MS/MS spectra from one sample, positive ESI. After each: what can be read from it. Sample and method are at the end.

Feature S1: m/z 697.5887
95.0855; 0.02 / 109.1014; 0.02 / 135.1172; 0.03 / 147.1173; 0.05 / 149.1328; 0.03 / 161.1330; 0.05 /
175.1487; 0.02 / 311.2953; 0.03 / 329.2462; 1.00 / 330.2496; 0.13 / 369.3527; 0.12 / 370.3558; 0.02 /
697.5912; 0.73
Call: C47H78NaO2+; most likely C47H78O2 as [M+Na]+. No structure assigned. Likely class: Steroids and steroid derivatives. (p = 0.94). RT 28.7 min.
Assigned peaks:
m/z 697.5912 precursor
m/z 369.3527 C27H45+
m/z 329.2462 C20H34NaO2+
m/z 161.1330 C12H17+
m/z 147.1173 C11H15+

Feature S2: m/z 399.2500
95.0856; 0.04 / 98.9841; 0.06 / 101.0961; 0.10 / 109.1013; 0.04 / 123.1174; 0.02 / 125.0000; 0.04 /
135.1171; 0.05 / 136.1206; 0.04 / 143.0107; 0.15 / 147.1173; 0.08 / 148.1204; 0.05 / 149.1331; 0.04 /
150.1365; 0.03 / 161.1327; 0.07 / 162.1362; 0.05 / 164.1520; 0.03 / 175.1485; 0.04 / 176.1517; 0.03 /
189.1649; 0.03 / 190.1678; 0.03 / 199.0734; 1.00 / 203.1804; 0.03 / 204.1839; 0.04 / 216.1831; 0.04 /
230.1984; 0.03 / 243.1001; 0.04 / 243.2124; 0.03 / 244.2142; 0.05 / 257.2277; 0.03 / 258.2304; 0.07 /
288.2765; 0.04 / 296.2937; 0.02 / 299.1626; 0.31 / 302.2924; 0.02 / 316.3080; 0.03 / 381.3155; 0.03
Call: Likely Tri(butoxyethyl)phosphate, CCCCOCCOP(=O)(OCCOCCCC)OCCOCCCC (C18H39O7P, [M+H]+). Likely class: Organic phosphoric acids and derivatives. (p = 0.87). RT 29.1 min.
Possible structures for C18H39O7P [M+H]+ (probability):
Tri(butoxyethyl)phosphate, CCCCOCCOP(=O)(OCCOCCCC)OCCOCCCC (0.87)
something else (0.13)
Assigned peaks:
m/z 299.1626 C12H28O6P+ (*OP(=O)(OCCOCCCC)OCCOCCCC)
m/z 199.0734 C6H16O5P+
m/z 161.1327 C12H17+
m/z 149.1331 C11H17+
m/z 147.1173 C11H15+
m/z 143.0107 C2H8O5P+
m/z 135.1171 C10H15+
m/z 125.0000 C2H6O4P+
m/z 109.1013 C8H13+
m/z 101.0961 C6H13O+ (*CCOCCCC)
m/z 98.9841 H4O4P+
m/z 95.0856 C7H11+

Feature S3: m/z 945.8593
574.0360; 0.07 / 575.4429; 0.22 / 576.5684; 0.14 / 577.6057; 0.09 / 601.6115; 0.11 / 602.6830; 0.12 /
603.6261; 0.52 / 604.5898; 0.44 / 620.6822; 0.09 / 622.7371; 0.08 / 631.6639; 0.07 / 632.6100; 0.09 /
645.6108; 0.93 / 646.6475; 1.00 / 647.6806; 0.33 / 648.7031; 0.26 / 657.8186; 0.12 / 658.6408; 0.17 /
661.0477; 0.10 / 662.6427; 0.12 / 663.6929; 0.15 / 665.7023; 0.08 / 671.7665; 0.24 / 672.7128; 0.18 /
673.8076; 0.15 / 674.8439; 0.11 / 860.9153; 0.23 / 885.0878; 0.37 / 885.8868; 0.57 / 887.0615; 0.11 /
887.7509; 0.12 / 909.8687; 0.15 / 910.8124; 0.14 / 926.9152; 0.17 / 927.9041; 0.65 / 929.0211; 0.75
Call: Ion formula probably C59H113N2O6+. Another ion of the same compound would help confirm this. RT 28.9 min.

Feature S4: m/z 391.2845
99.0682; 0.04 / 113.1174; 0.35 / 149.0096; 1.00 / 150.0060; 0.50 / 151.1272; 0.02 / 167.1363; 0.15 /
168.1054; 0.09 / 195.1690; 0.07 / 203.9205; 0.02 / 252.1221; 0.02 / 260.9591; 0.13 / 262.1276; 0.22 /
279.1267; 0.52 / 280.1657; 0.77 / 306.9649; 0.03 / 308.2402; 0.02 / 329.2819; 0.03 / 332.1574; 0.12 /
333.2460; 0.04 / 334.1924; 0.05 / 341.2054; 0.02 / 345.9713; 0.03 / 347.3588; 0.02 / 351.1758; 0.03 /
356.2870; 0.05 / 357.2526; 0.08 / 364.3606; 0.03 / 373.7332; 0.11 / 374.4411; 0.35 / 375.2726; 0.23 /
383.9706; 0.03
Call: Ion formula probably C24H39O4+. This scan alone may not settle the call. Some main peaks are unassigned, so the spectrum may be mixed. RT 29.2 min.

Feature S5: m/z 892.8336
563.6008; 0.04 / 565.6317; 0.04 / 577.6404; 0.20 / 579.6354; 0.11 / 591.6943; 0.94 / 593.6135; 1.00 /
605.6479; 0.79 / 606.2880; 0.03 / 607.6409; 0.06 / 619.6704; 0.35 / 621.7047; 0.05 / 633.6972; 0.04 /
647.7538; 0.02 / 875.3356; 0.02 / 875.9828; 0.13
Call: Ion formula probably C56H110NO6+. (p = 0.50). RT 29.2 min.
Assigned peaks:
m/z 607.6409 C41H83O2+

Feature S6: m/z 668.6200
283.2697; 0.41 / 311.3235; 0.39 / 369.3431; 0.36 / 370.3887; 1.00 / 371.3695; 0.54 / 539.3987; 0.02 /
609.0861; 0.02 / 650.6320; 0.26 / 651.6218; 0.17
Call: Ion formula probably C41H82NO5+. RT 28.7 min.

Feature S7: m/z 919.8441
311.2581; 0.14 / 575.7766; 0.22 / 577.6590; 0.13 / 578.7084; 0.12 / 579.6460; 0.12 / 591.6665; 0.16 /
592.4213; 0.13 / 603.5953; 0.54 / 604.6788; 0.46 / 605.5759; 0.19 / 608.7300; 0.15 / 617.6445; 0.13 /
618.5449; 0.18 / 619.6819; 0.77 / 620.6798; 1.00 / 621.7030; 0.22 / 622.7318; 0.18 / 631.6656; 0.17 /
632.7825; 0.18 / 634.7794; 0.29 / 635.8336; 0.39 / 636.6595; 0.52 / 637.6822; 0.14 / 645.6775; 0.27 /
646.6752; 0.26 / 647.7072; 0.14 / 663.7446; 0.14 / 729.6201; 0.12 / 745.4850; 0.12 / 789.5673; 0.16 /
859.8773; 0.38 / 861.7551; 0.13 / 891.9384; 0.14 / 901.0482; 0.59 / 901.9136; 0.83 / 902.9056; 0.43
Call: The ion is C57H111N2O6+. Another ion of the same compound would help confirm this. RT 28.8 min.

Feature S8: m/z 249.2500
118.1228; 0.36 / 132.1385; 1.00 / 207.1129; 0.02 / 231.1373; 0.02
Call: Unassigned. RT 29.1 min.

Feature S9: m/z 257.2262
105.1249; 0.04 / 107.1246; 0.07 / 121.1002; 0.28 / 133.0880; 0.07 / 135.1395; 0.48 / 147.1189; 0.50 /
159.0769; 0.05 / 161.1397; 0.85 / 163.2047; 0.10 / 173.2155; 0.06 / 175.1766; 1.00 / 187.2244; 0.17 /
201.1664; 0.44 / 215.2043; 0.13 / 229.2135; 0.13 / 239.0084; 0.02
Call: The ion is C19H29+. This scan alone may not settle the call. Some main peaks are unassigned, so the spectrum may be mixed. RT 28.6 min.

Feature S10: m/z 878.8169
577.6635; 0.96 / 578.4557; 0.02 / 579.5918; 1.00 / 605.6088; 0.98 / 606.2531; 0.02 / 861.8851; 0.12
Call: Ion formula probably C55H108NO6+. (p = 0.82). RT 28.8 min.
Assigned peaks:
m/z 577.6635 C41H85+

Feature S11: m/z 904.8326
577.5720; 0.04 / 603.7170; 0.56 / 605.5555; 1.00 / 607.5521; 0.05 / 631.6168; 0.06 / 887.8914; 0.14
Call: The ion is C57H110NO6+. This scan alone may not settle the call. RT 28.8 min.

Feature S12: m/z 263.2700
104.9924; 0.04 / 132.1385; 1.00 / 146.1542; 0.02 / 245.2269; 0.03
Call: Ion formula probably C14H35N2O2+. (p = 0.74). RT 28.9 min.
Assigned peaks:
m/z 132.1385 C7H18NO+ loss of C7H17NO

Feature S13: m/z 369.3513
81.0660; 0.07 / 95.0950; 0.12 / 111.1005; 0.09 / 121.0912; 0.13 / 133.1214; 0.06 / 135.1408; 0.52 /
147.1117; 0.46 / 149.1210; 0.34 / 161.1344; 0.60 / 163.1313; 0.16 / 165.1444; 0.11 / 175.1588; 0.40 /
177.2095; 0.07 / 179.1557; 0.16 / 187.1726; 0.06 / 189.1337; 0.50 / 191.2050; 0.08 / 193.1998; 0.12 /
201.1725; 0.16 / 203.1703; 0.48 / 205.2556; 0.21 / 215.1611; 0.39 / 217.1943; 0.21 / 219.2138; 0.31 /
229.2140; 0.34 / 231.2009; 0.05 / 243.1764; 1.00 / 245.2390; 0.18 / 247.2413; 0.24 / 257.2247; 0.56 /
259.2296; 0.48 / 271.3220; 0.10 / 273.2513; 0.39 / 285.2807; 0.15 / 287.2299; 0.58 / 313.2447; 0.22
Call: Ion formula probably C27H45+. This scan alone may not settle the call. Some main peaks are unassigned, so the spectrum may be mixed. RT 28.7 min.

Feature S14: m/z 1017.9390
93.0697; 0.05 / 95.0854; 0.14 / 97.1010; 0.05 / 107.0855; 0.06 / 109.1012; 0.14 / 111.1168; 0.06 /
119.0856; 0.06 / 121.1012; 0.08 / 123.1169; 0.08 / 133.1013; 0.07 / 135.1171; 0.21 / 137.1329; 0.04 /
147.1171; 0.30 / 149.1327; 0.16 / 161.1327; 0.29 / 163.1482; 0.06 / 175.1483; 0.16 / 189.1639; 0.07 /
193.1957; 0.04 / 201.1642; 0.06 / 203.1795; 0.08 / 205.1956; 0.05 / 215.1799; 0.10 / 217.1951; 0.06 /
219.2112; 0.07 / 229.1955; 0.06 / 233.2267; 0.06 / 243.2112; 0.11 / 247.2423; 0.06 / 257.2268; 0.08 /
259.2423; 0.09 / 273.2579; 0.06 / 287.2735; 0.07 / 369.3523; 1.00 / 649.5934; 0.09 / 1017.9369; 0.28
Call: Fragments with one fitting formula: 163.1482 C12H19+, 161.1327 C12H17+, 149.1327 C11H17+, 147.1171 C11H15+, 135.1171 C10H15+, 133.1013 C10H13+, 123.1169 C9H15+, 121.1012 C9H13+, 119.0856 C9H11+, 111.1168 C8H15+, 109.1012 C8H13+, 107.0855 C8H11+, 95.0854 C7H11+. RT 28.6 min.

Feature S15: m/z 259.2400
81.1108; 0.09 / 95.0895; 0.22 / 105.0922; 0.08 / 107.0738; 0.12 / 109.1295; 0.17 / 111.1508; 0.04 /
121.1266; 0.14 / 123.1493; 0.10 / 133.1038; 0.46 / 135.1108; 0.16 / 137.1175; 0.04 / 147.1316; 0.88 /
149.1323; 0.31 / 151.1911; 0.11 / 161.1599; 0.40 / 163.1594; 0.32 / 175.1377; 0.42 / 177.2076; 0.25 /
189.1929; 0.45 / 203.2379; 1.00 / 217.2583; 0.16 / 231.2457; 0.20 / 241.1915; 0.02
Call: Losses from the precursor: CO to 231.2457. Fragments with one fitting formula: 149.1323 C11H17+. RT 28.6 min.

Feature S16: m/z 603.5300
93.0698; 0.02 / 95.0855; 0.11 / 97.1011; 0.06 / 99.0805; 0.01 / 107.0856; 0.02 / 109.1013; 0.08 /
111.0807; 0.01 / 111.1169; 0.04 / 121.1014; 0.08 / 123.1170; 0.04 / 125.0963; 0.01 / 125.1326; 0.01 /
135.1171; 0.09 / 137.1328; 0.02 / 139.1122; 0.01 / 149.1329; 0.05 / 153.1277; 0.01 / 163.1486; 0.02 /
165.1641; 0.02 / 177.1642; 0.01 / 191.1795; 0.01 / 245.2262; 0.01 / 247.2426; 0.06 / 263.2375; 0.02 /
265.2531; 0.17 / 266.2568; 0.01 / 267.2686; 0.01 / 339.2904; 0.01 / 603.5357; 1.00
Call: Fragments with one fitting formula: 165.1641 C12H21+, 163.1486 C12H19+, 153.1277 C10H17O+, 149.1329 C11H17+, 139.1122 C9H15O+, 137.1328 C10H17+, 135.1171 C10H15+, 123.1170 C9H15+, 121.1014 C9H13+, 111.1169 C8H15+, 109.1013 C8H13+, 107.0856 C8H11+, 97.1011 C7H13+, 95.0855 C7H11+, 93.0698 C7H9+. RT 28.8 min.

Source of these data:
Acquired on: LTQ Velos ETD
Run type: pooled QC
Method: LC-MS/MS lipidomics positive mode
Dataset: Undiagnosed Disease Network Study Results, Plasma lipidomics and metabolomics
